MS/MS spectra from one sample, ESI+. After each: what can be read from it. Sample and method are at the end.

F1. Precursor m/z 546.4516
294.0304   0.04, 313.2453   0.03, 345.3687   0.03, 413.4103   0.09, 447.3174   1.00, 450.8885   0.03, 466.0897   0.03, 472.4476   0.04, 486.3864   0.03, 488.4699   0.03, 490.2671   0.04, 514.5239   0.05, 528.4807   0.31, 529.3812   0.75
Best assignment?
Ion formula probably C34H60NO4+. This scan alone may not settle the call. Much of the strong signal is not assigned to this ion. RT = 2710 s

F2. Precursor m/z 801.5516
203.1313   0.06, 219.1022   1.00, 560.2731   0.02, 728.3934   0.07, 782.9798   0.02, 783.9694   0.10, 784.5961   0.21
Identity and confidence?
Ion C48H73N4O6+, likely [M+NH4]+ of C48H69N3O6; structure open. This ion alone may not settle the call. Confidence 0.71. RT = 2714 s.
Assigned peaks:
  219.1022 = C13H15O3+

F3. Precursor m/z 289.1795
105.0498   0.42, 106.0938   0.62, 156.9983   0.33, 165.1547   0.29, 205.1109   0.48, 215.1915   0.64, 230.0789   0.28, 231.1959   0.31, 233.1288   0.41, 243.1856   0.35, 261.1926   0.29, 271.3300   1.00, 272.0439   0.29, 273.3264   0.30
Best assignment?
Composition C18H25O3+; not identified further. This scan alone may not settle the call. Much of the strong signal is not assigned to this ion. RT = 2715 s

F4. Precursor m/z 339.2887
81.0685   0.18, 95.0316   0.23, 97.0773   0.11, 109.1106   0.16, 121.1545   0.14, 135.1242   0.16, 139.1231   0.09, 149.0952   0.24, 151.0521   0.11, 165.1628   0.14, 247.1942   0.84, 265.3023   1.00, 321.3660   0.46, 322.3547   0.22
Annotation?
Composition C21H39O3+; not identified further. This scan alone may not settle the call. RT = 2718 s

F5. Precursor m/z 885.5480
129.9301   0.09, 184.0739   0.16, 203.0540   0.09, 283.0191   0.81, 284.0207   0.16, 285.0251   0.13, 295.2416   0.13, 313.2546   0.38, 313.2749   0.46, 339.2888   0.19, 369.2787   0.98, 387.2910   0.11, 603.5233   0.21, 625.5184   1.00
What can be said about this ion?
Ion C47H82O13P+, likely [M+H]+ of C47H81O13P; structure open. Confidence 0.76. RT = 2718 s.
Assigned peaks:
  184.0739 = C9H12O4+•
  203.0540 = C8H11O6+
  295.2416 = C22H31+
  313.2749 = C19H37O3+
  339.2888 = C21H39O3+
  369.2787 = C25H37O2+
  387.2910 = C25H39O3+

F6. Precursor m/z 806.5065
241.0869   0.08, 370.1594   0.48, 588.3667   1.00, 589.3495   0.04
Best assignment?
Ion C48H69N3NaO6+, likely [M+Na]+ of C48H69N3O6; structure open. Class: Benzene and substituted derivatives. This scan alone may not settle the call. Confidence 0.75. RT = 2724 s.
Ranked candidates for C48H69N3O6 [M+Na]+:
  Irganox 3114, CC(C)(C)c1cc(Cn2c(=O)n(Cc3cc(C(C)(C)C)c(O)c(C(C)(C)C)c3)c(=O)n(Cc3cc(C(C)(C)C)c(O)c(C(C)(C)C)c3)c2=O)cc(C(C)(C)C)c1O, p=0.30
  something else, p=0.70
Assigned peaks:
  241.0869 = C15H13O3+
  370.1594 = C28H20N+

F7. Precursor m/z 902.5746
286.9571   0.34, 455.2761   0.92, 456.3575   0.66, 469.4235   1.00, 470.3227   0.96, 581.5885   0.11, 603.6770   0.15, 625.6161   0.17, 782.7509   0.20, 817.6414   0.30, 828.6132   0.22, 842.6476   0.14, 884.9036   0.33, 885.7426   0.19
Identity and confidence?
Ion formula probably C47H85NO13P+. Confidence 0.55. RT = 2725 s.
Assigned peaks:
  455.2761 = C21H44O8P+
  456.3575 = C30H48O3+•
  469.4235 = C29H57O4+
  470.3227 = C22H49NO7P+
  581.5885 = C38H77O3+
  625.6161 = C43H79NO+•

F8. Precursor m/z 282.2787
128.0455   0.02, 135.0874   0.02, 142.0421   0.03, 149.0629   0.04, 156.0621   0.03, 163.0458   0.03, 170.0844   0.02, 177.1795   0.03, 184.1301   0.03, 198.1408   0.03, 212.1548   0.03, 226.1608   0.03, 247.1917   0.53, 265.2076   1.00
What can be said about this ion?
Composition C18H36NO+; not identified further. This scan alone may not settle the call. Much of the strong signal is not assigned to this ion. RT = 2727 s

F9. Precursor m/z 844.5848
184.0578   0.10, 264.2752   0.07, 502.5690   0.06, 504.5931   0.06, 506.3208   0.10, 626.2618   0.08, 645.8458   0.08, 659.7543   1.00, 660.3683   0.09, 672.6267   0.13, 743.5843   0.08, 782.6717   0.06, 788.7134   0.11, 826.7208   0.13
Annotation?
Ion formula probably C49H83NO8P+. Much of the strong signal is not assigned to this ion. RT = 2730 s

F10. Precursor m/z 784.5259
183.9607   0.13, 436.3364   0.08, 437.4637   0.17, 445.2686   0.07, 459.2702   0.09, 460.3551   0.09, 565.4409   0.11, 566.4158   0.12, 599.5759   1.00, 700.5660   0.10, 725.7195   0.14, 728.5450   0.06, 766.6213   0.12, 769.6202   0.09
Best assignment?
Ion formula probably C48H70N3O6+. This ion alone may not settle the call. Much of the strong signal is not assigned to this ion. RT = 2732 s

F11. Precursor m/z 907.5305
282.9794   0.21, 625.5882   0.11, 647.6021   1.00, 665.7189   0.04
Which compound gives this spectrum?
Composition C47H81NaO13P+; not identified further. This ion alone may not settle the call. RT = 2733 s

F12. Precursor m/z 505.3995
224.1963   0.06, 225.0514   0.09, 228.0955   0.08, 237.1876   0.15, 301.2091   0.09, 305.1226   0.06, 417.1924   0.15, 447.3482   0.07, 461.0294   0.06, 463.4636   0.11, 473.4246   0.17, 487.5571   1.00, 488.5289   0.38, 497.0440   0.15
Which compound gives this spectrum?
Ion formula probably C30H53N2O4+. This scan alone may not settle the call. RT = 2735 s

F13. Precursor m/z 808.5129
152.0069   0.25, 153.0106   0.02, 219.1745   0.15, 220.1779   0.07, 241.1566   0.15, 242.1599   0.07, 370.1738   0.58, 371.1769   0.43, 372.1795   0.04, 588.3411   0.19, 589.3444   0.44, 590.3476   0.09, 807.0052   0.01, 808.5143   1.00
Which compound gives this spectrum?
Ion formula probably C48H69N3NaO6+. What was isolated is the M+2 isotope of that ion. Confidence 0.58. RT = 2739 s

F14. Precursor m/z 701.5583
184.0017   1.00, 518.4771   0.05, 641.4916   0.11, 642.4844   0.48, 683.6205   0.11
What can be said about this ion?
Ion formula probably C39H78N2O6P+. This scan alone may not settle the call. RT = 2751 s

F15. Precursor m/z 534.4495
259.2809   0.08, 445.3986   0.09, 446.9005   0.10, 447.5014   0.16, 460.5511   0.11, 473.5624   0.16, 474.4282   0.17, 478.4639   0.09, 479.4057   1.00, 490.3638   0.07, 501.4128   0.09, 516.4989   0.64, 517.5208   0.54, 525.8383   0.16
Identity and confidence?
Ion formula probably C33H60NO4+. This scan alone may not settle the call. RT = 2760 s

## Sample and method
Sample origin: Homo sapiens
MS platform: LTQ Orbitrap Velos
Time: 7 hours
Treatment: icMERS-CoV infection
Material: Calu-3 2B4 cells
Method: lipidomics, positive mode
Title: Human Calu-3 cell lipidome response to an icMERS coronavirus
